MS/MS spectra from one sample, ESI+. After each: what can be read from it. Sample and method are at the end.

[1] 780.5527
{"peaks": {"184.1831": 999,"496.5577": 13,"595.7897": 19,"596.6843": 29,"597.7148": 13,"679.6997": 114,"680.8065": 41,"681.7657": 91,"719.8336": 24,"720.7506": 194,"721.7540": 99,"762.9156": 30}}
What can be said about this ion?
Best ion formula, uncertain: C44H79NO8P+. Class: Glycerophospholipids. (p = 0.77). It comes off at 51.3 min.

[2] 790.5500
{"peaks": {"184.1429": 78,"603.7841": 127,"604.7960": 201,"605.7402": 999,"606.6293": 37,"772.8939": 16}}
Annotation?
Best ion formula, uncertain: C42H79NO10P+. The selected precursor is its M+2 isotope peak. It comes off at 51.3 min.

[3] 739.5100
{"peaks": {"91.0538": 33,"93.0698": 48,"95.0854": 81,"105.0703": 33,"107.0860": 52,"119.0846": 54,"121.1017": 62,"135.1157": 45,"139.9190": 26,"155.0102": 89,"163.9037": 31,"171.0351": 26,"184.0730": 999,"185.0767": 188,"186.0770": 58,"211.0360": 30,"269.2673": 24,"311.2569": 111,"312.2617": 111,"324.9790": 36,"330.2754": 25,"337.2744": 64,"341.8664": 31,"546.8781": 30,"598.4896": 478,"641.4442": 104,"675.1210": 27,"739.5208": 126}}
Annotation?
Mass differences fit C2H8NO4P to 598.4896. Fragments with one fitting formula: 121.1017 C9H13+, 119.0846 C9H11+, 107.0860 C8H11+, 95.0854 C7H11+. It comes off at 51.3 min.

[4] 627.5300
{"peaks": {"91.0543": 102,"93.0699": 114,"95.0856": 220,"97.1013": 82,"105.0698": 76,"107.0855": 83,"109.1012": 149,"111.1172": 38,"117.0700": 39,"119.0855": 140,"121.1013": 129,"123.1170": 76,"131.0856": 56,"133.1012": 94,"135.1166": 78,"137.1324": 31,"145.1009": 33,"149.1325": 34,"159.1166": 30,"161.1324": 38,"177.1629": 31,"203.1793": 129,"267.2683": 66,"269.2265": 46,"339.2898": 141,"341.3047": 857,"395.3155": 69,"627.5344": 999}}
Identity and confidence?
Best ion formula, uncertain: C41H71O4+. It comes off at 51.4 min.
Fragment ions: m/z 627.5344 C41H71O4+ precursor; m/z 395.3155 C24H43O4+; m/z 341.3047 C21H41O3+; m/z 339.2898 C21H39O3+; m/z 269.2265 C20H29+; m/z 267.2683 C18H35O+; m/z 203.1793 C15H23+; m/z 161.1324 C12H17+; m/z 135.1166 C10H15+; m/z 133.1012 C10H13+; m/z 131.0856 C10H11+; m/z 123.1170 C9H15+; m/z 121.1013 C9H13+; m/z 119.0855 C9H11+; m/z 117.0700 C9H9+; m/z 111.1172 C8H15+; m/z 109.1012 C8H13+; m/z 107.0855 C8H11+; m/z 105.0698 C8H9+; m/z 97.1013 C7H13+; m/z 95.0856 C7H11+; m/z 93.0699 C7H9+; m/z 91.0543 C7H7+

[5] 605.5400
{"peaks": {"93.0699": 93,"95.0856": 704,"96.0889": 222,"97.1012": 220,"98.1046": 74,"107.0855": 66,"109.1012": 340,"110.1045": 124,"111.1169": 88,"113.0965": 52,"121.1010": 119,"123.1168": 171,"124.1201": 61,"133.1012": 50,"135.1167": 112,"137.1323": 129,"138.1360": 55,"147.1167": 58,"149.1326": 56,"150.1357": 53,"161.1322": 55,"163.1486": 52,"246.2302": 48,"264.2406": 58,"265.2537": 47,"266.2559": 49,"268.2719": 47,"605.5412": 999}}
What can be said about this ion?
Best ion formula, uncertain: C39H71O4+. It comes off at 51.7 min.

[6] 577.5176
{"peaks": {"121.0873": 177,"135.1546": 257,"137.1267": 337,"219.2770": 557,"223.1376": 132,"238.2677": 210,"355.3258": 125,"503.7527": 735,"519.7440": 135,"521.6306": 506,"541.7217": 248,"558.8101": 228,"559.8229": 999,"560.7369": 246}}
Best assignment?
Ion formula C37H69O4+; adduct and structure open. This scan alone may not settle the call. It comes off at 51.8 min.

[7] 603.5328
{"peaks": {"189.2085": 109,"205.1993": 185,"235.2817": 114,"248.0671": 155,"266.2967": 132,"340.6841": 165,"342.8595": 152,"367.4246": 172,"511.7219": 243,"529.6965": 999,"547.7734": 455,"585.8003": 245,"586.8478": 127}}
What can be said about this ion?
Best ion formula, uncertain: C39H71O4+. It comes off at 51.9 min.

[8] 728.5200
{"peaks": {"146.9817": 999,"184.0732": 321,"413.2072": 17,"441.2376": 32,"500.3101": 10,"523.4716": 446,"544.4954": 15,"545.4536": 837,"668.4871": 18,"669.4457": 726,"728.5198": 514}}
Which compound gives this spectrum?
Ion C38H76NNaO8P+, likely [M+Na]+ of C38H76NO8P; structure open. Class: Glycerophospholipids. (p = 0.89). It comes off at 52.0 min.
Fragment ions: m/z 728.5198 C38H76NNaO8P+ precursor; m/z 669.4457 C35H67NaO8P+ (C3H9N lost); m/z 146.9817 C2H5NaO4P+

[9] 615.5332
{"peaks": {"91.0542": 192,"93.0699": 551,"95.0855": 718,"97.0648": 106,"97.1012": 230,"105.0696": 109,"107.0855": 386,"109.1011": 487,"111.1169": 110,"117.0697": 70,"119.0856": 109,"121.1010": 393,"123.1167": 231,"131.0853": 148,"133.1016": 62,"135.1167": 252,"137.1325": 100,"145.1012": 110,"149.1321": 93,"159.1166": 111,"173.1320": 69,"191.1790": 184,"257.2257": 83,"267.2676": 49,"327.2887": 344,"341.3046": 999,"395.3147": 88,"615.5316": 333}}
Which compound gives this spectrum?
Best ion formula, uncertain: C40H71O4+. (p = 0.87). It comes off at 52.0 min.
Fragment ions: m/z 615.5316 C40H71O4+ precursor; m/z 395.3147 C24H43O4+; m/z 341.3046 C21H41O3+; m/z 327.2887 C20H39O3+; m/z 267.2676 C18H35O+; m/z 257.2257 C19H29+; m/z 191.1790 C14H23+; m/z 173.1320 C13H17+; m/z 159.1166 C12H15+; m/z 149.1321 C11H17+; m/z 145.1012 C11H13+; m/z 137.1325 C10H17+; m/z 135.1167 C10H15+; m/z 133.1016 C10H13+; m/z 131.0853 C10H11+; m/z 123.1167 C9H15+; m/z 121.1010 C9H13+; m/z 119.0856 C9H11+; m/z 117.0697 C9H9+; m/z 111.1169 C8H15+; m/z 109.1011 C8H13+; m/z 107.0855 C8H11+; m/z 105.0696 C8H9+; m/z 97.1012 C7H13+; m/z 97.0648 C6H9O+; m/z 95.0855 C7H11+; m/z 93.0699 C7H9+; m/z 91.0542 C7H7+

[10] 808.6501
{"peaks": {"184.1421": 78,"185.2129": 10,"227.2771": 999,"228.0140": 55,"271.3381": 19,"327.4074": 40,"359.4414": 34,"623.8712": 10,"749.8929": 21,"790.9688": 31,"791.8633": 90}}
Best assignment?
Ion formula C44H90NO11+; adduct and structure open. This scan alone may not settle the call. Much of the strong signal is not assigned to this ion. It comes off at 52.2 min.

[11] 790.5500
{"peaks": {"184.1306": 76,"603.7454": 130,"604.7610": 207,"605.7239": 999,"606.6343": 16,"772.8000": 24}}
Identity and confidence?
Best ion formula, uncertain: C42H79NO10P+. The selected precursor is its M+2 isotope peak. It comes off at 52.3 min.

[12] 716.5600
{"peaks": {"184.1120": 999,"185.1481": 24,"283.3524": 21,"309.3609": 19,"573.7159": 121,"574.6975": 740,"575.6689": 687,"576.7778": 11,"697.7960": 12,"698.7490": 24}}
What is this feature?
Best ion formula, uncertain: C40H79NO7P+. This scan alone may not settle the call. Much of the strong signal is not assigned to this ion. It comes off at 52.3 min.

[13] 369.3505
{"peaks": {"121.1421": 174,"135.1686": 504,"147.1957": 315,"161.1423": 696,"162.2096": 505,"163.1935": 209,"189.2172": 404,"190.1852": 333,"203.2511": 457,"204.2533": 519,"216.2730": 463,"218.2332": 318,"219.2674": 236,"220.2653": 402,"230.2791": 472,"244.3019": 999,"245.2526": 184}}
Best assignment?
Best ion formula, uncertain: C27H45+. This scan alone may not settle the call. Much of the strong signal is not assigned to this ion. It comes off at 52.4 min.

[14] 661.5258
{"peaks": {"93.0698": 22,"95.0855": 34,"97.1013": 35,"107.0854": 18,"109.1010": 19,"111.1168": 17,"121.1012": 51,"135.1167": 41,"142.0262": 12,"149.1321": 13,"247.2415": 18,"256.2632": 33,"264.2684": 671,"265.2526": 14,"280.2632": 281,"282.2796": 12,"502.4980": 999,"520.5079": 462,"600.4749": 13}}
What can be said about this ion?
Probably PE-Cer 34:1;O2, C36H73N2O6P, as [M+H]+. (p = 0.83). It comes off at 52.5 min.
Fragment ions: m/z 520.5079 C34H66NO2+; m/z 502.4980 C34H64NO+; m/z 280.2632 C18H34NO+; m/z 264.2684 C18H34N+; m/z 135.1167 C10H15+; m/z 121.1012 C9H13+

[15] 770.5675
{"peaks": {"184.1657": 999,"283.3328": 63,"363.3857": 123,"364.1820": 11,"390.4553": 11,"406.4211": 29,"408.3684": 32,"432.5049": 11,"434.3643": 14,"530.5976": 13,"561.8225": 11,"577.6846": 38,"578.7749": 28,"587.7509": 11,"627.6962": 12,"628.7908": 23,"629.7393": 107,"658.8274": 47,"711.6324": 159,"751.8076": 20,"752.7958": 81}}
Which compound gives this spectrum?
Best ion formula, uncertain: C43H81NO8P+. Much of the strong signal is not assigned to this ion. It comes off at 52.5 min.

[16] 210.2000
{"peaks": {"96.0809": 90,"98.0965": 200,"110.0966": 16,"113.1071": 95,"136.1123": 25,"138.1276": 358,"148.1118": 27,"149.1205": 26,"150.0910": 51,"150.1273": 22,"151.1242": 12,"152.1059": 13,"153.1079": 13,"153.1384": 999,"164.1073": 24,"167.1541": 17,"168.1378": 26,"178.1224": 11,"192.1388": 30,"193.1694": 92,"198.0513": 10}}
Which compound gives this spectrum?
Unassigned. It comes off at 52.8 min.

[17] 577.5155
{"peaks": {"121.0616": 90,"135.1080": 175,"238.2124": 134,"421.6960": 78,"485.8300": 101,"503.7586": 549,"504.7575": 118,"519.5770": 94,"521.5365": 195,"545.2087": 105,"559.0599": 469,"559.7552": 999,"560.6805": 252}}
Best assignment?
Likely inorganic or metal-containing ion. (p = 0.65). It comes off at 52.9 min.

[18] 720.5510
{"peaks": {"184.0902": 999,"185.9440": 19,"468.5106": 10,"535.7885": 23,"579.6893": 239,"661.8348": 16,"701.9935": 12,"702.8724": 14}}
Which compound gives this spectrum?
Best ion formula, uncertain: C39H79NO8P+. This scan alone may not settle the call. It comes off at 53.1 min.

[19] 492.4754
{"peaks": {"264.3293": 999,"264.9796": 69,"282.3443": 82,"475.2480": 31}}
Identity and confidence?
Ion formula C32H62NO2+; adduct and structure open. This scan alone may not settle the call. Much of the strong signal is not assigned to this ion. It comes off at 53.2 min.

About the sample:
Organism: Homo sapiens
Acquired on: LTQ Orbitrap Velos
Preparation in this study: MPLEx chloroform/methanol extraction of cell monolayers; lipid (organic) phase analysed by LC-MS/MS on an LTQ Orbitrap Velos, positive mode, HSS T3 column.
Time: 12 h
Method: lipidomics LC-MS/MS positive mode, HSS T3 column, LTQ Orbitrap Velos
Material: primary human airway epithelial cells
Treatment: icMERS-CoV infection
Data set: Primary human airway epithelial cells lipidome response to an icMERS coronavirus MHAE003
